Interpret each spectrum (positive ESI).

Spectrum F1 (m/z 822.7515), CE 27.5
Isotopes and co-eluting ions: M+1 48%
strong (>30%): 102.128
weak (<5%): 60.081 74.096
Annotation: Best ion formula, uncertain: C51H100NO6+. (p = 0.84). It comes off at 1397 s.

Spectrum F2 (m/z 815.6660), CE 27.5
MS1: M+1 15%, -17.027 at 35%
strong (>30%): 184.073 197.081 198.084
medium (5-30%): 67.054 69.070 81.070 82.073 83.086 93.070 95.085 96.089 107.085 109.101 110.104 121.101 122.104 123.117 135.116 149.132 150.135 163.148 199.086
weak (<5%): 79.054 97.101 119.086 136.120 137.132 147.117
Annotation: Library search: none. No formula scored well. By mass alone: 163.148 C12H19+, 149.132 C11H17+, 135.116 C10H15+, 123.117 C9H15+, 121.101 C9H13+, 109.101 C8H13+, 107.085 C8H11+, 95.085 C7H11+, 93.070 C7H9+, 83.086 C6H11+, 81.070 C6H9+, 69.070 C5H9+, 67.054 C5H7+. It comes off at 1398 s.

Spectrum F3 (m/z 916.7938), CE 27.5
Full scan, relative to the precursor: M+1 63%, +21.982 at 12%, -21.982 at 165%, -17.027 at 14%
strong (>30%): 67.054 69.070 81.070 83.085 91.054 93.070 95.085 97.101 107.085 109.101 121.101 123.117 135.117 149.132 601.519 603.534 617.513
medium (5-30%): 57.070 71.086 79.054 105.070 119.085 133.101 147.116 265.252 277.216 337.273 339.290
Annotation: Best ion formula, uncertain: C57H106NO7+. (p = 0.81). It comes off at 1398 s.
Peak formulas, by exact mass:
m/z 617.513 C39H69O5+
m/z 603.534 C39H71O4+
m/z 601.519 C39H69O4+
m/z 339.290 C21H39O3+
m/z 337.273 C21H37O3+
m/z 277.216 C18H29O2+
m/z 265.252 C18H33O+
m/z 149.132 C11H17+
m/z 147.116 C11H15+
m/z 135.117 C10H15+
m/z 133.101 C10H13+
m/z 123.117 C9H15+
m/z 121.101 C9H13+
m/z 119.085 C9H11+
m/z 109.101 C8H13+
m/z 107.085 C8H11+
m/z 105.070 C8H9+
m/z 97.101 C7H13+
m/z 95.085 C7H11+
m/z 93.070 C7H9+
m/z 91.054 C7H7+
m/z 83.085 C6H11+
m/z 81.070 C6H9+
m/z 79.054 C6H7+
m/z 71.086 C5H11+
m/z 69.070 C5H9+
m/z 67.054 C5H7+
m/z 57.070 C4H9+

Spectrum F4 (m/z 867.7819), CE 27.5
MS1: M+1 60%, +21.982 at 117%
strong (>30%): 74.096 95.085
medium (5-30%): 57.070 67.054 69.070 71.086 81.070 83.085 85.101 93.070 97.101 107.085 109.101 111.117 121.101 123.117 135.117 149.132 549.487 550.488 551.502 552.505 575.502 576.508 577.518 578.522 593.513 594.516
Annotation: Ion formula C53H104NO7+; adduct and structure open. Class: Glycerolipids. What was isolated is the M+1 isotope of that ion. (p = 0.97). It comes off at 1393 s.

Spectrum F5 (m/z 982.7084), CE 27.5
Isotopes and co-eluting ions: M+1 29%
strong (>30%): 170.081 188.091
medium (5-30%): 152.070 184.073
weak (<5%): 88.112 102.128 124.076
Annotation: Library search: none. No formula scored well. By mass alone: 170.081 C8H12NO3+, 152.070 C8H10NO2+. It comes off at 1393 s.

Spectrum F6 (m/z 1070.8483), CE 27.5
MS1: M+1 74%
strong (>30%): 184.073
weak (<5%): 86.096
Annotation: Best ion formula, uncertain: C65H117NO8P+. It comes off at 1397 s.

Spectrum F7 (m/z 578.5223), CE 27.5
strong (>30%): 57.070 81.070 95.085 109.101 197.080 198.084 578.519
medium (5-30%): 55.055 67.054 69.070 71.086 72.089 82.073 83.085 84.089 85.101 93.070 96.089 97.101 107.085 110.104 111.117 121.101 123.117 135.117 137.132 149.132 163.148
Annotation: Best ion formula, uncertain: C37H69O4+. The spectrum may be mixed. It comes off at 1391 s.

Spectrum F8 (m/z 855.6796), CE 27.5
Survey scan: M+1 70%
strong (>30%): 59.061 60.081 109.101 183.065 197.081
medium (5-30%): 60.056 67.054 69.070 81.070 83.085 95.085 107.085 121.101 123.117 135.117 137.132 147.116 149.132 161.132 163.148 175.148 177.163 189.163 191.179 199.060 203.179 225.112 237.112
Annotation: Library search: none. No formula scored well. By mass alone: 163.148 C12H19+, 161.132 C12H17+, 149.132 C11H17+, 147.116 C11H15+, 137.132 C10H17+, 135.117 C10H15+, 123.117 C9H15+, 121.101 C9H13+, 109.101 C8H13+, 107.085 C8H11+, 95.085 C7H11+, 83.085 C6H11+, 81.070 C6H9+, 69.070 C5H9+, 67.054 C5H7+, 60.081 C3H10N+, 59.061 C2H7N2+. It comes off at 1393 s.

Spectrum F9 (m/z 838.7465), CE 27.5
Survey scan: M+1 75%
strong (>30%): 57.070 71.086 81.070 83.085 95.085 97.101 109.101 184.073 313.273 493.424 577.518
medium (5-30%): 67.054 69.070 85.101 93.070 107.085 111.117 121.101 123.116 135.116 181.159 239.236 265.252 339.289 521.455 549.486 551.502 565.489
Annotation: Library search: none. No formula scored well. By mass alone: 135.116 C10H15+, 123.116 C9H15+, 121.101 C9H13+, 111.117 C8H15+, 109.101 C8H13+, 107.085 C8H11+, 97.101 C7H13+, 95.085 C7H11+, 93.070 C7H9+, 85.101 C6H13+, 83.085 C6H11+, 81.070 C6H9+, 71.086 C5H11+, 69.070 C5H9+, 67.054 C5H7+, 57.070 C4H9+. It comes off at 1396 s.

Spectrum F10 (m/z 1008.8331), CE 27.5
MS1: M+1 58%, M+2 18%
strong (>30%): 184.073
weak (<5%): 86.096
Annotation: Probably PC 52:3, C60H114NO8P, as [M+H]+. (p = 0.72). It comes off at 1399 s.

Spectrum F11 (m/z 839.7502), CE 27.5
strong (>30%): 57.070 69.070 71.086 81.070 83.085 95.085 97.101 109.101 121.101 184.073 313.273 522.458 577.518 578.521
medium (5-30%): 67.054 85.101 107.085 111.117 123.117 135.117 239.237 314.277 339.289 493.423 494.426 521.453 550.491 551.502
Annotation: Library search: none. No formula scored well. By mass alone: 135.117 C10H15+, 123.117 C9H15+, 121.101 C9H13+, 111.117 C8H15+, 109.101 C8H13+, 107.085 C8H11+, 97.101 C7H13+, 95.085 C7H11+, 85.101 C6H13+, 83.085 C6H11+, 81.070 C6H9+, 71.086 C5H11+, 69.070 C5H9+, 67.054 C5H7+, 57.070 C4H9+. The spectrum may be mixed. It comes off at 1397 s.

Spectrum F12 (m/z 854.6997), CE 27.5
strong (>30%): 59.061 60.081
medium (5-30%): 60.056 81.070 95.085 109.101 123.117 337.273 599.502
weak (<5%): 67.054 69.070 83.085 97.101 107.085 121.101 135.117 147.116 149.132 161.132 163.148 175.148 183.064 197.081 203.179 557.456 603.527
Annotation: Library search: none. No formula scored well. By mass alone: 123.117 C9H15+, 109.101 C8H13+, 95.085 C7H11+, 81.070 C6H9+, 60.081 C3H10N+, 59.061 C2H7N2+. It comes off at 1394 s.

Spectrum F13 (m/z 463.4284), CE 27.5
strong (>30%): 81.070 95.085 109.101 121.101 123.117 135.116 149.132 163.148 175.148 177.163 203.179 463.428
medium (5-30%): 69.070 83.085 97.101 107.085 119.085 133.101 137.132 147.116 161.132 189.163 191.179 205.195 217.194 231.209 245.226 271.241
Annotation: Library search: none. Formula candidates: C34H55+ 0.85. Under C34H55+: fragments: 271.241 C20H31+, 245.226 C18H29+, 217.194 C16H25+, 205.195 C15H25+, 203.179 C15H23+, 191.179 C14H23+, 189.163 C14H21+, 177.163 C13H21+, 175.148 C13H19+, 163.148 C12H19+, 161.132 C12H17+, 149.132 C11H17+, 147.116 C11H15+, 137.132 C10H17+, 135.116 C10H15+, 133.101 C10H13+, 123.117 C9H15+, 121.101 C9H13+, 119.085 C9H11+, 109.101 C8H13+, 107.085 C8H11+, 97.101 C7H13+, 95.085 C7H11+, 83.085 C6H11+, 81.070 C6H9+, 69.070 C5H9+. It comes off at 1392 s.

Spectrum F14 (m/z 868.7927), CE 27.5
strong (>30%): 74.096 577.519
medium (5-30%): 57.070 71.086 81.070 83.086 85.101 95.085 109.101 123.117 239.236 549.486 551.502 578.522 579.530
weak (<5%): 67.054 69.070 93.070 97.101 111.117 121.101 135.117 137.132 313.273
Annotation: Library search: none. No formula scored well. By mass alone: 123.117 C9H15+, 109.101 C8H13+, 95.085 C7H11+, 85.101 C6H13+, 83.086 C6H11+, 81.070 C6H9+, 74.096 C4H12N+, 71.086 C5H11+, 57.070 C4H9+. The spectrum may be mixed. It comes off at 1396 s.

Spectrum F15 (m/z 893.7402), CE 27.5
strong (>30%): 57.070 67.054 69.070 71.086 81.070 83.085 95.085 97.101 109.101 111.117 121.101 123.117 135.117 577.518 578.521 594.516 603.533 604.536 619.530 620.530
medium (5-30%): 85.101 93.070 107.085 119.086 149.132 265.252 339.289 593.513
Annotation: Best ion formula, uncertain: C57H98NO6+. The spectrum may be mixed. It comes off at 1399 s.

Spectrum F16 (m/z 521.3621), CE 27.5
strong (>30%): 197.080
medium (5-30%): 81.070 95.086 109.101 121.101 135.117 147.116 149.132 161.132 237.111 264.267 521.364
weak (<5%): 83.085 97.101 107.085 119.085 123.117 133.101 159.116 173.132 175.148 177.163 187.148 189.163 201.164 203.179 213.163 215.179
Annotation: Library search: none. Formula candidates: C34H49O4+ 0.87. Under C34H49O4+: main product ions: 237.111 C13H17O4+, 201.164 C15H21+, 197.080 C10H13O4+, 189.163 C14H21+, 175.148 C13H19+, 161.132 C12H17+, 149.132 C11H17+, 147.116 C11H15+, 135.117 C10H15+, 123.117 C9H15+, 121.101 C9H13+, 109.101 C8H13+, 107.085 C8H11+, 95.086 C7H11+, 81.070 C6H9+. It comes off at 1391 s.

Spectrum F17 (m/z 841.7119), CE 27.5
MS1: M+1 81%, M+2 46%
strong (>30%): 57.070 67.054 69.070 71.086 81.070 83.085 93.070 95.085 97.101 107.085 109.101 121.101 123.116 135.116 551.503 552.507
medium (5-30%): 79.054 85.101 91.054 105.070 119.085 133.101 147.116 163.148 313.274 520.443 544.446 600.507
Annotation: Best ion formula, uncertain: C53H94NO6+. It comes off at 1396 s.

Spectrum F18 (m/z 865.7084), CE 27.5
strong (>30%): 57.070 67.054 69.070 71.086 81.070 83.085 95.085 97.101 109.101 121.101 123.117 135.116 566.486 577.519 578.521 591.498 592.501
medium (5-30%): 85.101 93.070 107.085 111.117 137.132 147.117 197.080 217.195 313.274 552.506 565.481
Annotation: Best ion formula, uncertain: C55H94NO6+. The spectrum may be mixed. It comes off at 1392 s.

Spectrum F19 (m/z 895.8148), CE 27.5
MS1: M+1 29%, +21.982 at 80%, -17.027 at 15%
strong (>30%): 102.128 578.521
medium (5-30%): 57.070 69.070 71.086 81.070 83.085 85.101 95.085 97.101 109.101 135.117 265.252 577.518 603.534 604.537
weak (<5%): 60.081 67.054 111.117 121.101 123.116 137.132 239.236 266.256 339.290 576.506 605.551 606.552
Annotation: Best ion formula, uncertain: C55H108NO7+. Class: Glycerolipids. What was isolated is the M+1 isotope of that ion. (p = 0.90). It comes off at 1392 s.

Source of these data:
MS platform: Thermo Q Exactive Orbitrap
Method: positive mode
Run type: pooled QC
This injection: sample source: Heart; material: Heart; treatment: Control Diet; genotype: WT
Dataset: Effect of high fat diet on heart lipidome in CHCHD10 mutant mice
